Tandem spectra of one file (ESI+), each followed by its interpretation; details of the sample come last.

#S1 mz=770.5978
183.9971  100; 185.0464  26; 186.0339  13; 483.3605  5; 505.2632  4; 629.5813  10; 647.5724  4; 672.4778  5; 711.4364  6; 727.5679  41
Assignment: Ion formula probably C44H83NO7P+. What was isolated is the M+2 isotope of that ion. Eluted at 3195 s.

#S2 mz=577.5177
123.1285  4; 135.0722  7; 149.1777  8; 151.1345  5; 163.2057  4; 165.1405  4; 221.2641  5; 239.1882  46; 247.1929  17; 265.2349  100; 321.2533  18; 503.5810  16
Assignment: Composition C37H69O4+; not identified further. This scan alone may not settle the call. Eluted at 3276 s.

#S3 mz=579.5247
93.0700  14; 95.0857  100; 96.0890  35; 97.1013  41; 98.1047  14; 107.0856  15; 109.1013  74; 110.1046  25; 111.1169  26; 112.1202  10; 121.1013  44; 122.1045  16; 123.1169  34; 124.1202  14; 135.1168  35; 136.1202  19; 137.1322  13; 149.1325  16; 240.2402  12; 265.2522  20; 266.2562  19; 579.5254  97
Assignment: Small ions: 149.1325 C11H17+, 137.1322 C10H17+, 135.1168 C10H15+, 123.1169 C9H15+, 121.1013 C9H13+, 111.1169 C8H15+, 109.1013 C8H13+, 107.0856 C8H11+, 97.1013 C7H13+, 95.0857 C7H11+, 93.0700 C7H9+. Eluted at 3285 s.

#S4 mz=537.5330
281.2958  20 C18H37N2+; 282.2793  100 C18H36NO+; 283.2826  4; 299.3059  27 C18H39N2O+
Assignment: [M+H]+ of C34H68N2O2; a weak lead is N-[2-(hexadecanoylamino)ethyl]hexadecanamide, CCCCCCCCCCCCCCCC(=O)NCCNC(=O)CCCCCCCCCCCCCCC or something close to it. Class: Fatty Acyls. Eluted at 3351 s.
Chance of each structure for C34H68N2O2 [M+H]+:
- N-[2-(hexadecanoylamino)ethyl]hexadecanamide, CCCCCCCCCCCCCCCC(=O)NCCNC(=O)CCCCCCCCCCCCCCC (0.68)
- not listed (0.32)

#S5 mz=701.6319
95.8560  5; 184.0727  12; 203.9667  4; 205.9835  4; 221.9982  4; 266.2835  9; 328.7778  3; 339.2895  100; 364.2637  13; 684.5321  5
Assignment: Formula candidates: C41H86N2O4P+ (score 0.14, explains 65%). Eluted at 3394 s.

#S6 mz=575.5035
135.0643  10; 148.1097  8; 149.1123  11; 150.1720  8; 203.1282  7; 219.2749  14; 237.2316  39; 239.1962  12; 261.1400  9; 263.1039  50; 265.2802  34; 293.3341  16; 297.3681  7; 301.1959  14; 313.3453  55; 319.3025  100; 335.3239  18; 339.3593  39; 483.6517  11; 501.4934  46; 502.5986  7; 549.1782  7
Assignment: Composition C37H67O4+; not identified further. This scan alone may not settle the call. Eluted at 3466 s.

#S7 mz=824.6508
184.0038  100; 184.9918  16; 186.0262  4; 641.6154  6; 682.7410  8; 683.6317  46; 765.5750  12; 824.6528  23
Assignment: Mass differences fit C3H9N to 765.5750, C2H8NO4P to 683.6317. Eluted at 3511 s.

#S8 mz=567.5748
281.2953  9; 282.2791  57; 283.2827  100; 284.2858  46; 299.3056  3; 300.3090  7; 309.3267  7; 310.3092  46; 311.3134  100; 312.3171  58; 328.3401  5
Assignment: Composition C36H73N2O2+; not identified further. What was isolated is the M+2 isotope of that ion. Eluted at 3523 s.

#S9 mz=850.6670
184.0037  100; 184.9693  4; 521.5283  4; 568.5179  3; 667.6205  38; 668.3024  6; 750.6227  3; 791.6361  40 C48H88O6P+ (C2H5NO lost); 792.6365  3
Assignment: Tentatively the lipid PC O-42:5 (C50H92NO7P, [M+H]+). This scan alone may not settle the call. Eluted at 3552 s.

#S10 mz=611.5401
95.0858  6 C7H11+; 97.1014  10 C7H13+; 99.1170  3 C7H15+; 109.1014  5 C8H13+; 111.1171  5 C8H15+; 121.1012  3 C9H13+; 123.1172  2 C9H15+; 127.1485  3 C9H19+; 131.0854  3 C10H11+; 135.1172  3 C10H15+; 187.1482  3 C14H19+; 215.1773  3; 221.0841  3; 269.2266  3 C20H29+; 283.2626  3 C18H35O2+; 287.2370  4 C20H31O+; 295.2423  7 C22H31+; 313.2527  13 C22H33O+; 355.0705  10; 356.0702  19; 369.2797  2 C25H37O2+; 611.5392  100 precursor
Assignment: Ion formula probably C41H71O3+. Eluted at 3625 s.

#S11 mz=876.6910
184.0271  100; 185.0533  7; 416.1640  8; 625.0781  6; 637.7107  8; 639.6017  5; 640.5148  4; 692.6786  10; 693.9523  17; 694.6312  27; 704.5374  4; 710.4413  10; 716.2172  4; 730.7560  14 C48H96N3O+; 734.0894  8; 778.4890  4; 817.5281  7; 858.2390  8; 858.8965  4
Assignment: Ion formula probably C49H96N3NaO6P+. This ion alone may not settle the call. Eluted at 3671 s.

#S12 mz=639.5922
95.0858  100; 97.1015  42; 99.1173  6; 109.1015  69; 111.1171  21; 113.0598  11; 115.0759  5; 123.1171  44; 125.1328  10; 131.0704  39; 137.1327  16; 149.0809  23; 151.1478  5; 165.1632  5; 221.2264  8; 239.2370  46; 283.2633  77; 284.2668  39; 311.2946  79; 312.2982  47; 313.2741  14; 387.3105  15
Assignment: Formula candidates: C40H79O5+ (score 0.73, explains 88%). Top candidate: [M+H]+ of C40H78O5. If C40H79O5+: peaks explained: 387.3105 C22H43O5+, 313.2741 C19H37O3+, 311.2946 C20H39O2+, 283.2633 C18H35O2+, 239.2370 C16H31O+, 221.2264 C16H29+, 165.1632 C12H21+, 151.1478 C11H19+, 149.0809 C6H13O4+, 137.1327 C10H17+, 131.0704 C6H11O3+, 125.1328 C9H17+, 123.1171 C9H15+, 115.0759 C6H11O2+, 113.0598 C6H9O2+, 111.1171 C8H15+, 109.1015 C8H13+, 99.1173 C7H15+, 97.1015 C7H13+, 95.0858 C7H11+. Eluted at 3693 s.

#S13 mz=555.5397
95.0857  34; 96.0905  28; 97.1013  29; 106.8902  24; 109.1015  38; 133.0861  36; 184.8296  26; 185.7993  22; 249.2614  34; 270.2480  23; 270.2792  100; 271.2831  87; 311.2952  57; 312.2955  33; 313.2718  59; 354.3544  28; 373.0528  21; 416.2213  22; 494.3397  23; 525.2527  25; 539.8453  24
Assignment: Small ions: 133.0861 C6H13O3+, 109.1015 C8H13+, 97.1013 C7H13+, 95.0857 C7H11+. Commonly read as 133.0861 (polyethylene glycol unit), though other structures fit. Eluted at 3723 s.

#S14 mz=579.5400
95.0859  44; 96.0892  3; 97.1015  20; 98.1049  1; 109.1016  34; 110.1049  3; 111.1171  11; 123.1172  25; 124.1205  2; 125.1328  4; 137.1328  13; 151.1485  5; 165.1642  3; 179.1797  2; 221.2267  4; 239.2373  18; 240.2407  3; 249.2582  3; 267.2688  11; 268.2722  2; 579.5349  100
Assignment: Small ions: 165.1642 C12H21+, 151.1485 C11H19+, 137.1328 C10H17+, 125.1328 C9H17+, 123.1172 C9H15+, 111.1171 C8H15+, 109.1016 C8H13+, 97.1015 C7H13+, 95.0859 C7H11+. Eluted at 3725 s.

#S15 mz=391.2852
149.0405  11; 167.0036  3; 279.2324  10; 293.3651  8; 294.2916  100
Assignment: Ion formula probably C24H39O4+. Eluted at 3761 s.

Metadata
Organism or sample type: Homo sapiens
MS platform: LTQ Orbitrap Velos
Sample metadata: treatment: mock infection; extract: MPLEx chloroform/methanol, organic phase (lipids); strain: Calu-3; time: 24 h; material: cultured lung cells, lipid extract; method: lipidomics LC-MS/MS, positive mode, C18 column, LTQ Orbitrap Velos
Title: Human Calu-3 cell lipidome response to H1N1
Tags: omics, lipidomics, H7N9
